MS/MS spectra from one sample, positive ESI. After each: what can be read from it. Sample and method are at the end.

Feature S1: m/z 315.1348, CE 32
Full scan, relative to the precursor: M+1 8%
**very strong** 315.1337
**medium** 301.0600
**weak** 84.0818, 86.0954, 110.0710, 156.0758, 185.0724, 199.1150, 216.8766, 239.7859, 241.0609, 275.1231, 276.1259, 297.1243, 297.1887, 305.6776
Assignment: Precursor loses H2O to 297.1243. Small ions: 110.0710 C5H8N3+. Often a marker: 110.0710 (histidine immonium); isomers are possible. No confident formula. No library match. RT 6.5 min.

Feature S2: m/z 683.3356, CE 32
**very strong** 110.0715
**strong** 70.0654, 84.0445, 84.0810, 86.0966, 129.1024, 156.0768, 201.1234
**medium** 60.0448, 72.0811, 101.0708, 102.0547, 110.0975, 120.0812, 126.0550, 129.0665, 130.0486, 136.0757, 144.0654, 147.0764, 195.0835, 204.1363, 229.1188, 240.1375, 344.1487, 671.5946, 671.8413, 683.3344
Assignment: Ion C29H47N8O11+, likely [M+H]+ of C29H46N8O11; structure open. This scan alone may not settle the call. The spectrum may be mixed. RT 6.5 min.
Assigned peaks: 60.0448 C2H6NO+; 70.0654 C4H8N+; 72.0811 C4H10N+; 84.0445 C4H6NO+; 84.0810 C5H10N+; 86.0966 C5H12N+; 101.0708 C4H9N2O+; 102.0547 C4H8NO2+; 110.0715 C5H8N3+; 110.0975 C7H12N+; 120.0812 C8H10N+; 126.0550 C6H8NO2+; 129.0665 C5H9N2O2+; 129.1024 C6H13N2O+; 136.0757 C8H10NO+; 144.0654 C6H10NO3+; 147.0764 C5H11N2O3+; 156.0768 C6H10N3O2+; 201.1234 C9H17N2O3+; 229.1188 C10H17N2O4+; 344.1487 C19H22NO5+; 683.3344 C29H47N8O11+ precursor

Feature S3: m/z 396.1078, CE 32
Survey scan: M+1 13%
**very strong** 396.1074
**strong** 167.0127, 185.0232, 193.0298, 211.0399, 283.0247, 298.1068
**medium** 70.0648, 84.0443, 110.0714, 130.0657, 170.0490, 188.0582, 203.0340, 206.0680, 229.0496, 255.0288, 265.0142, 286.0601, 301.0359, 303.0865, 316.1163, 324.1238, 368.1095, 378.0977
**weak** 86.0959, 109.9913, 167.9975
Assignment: Precursor loses H2O to 378.0977. Small ions: 130.0657 C9H8N+, 110.0714 C5H8N3+, 84.0443 C4H6NO+, 70.0648 C4H8N+. Often a marker: 130.0657 (indole methylene), 110.0714 (histidine immonium), 84.0443 (glutamate or glutamine fragment); isomers are possible. No confident formula. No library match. RT 6.5 min.

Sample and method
Source: Homo sapiens
MS platform: Thermo Q Exactive HF-X Orbitrap
Birth outcome: Live birth
Clinical group: normal semen quality
Material: seminal plasma
This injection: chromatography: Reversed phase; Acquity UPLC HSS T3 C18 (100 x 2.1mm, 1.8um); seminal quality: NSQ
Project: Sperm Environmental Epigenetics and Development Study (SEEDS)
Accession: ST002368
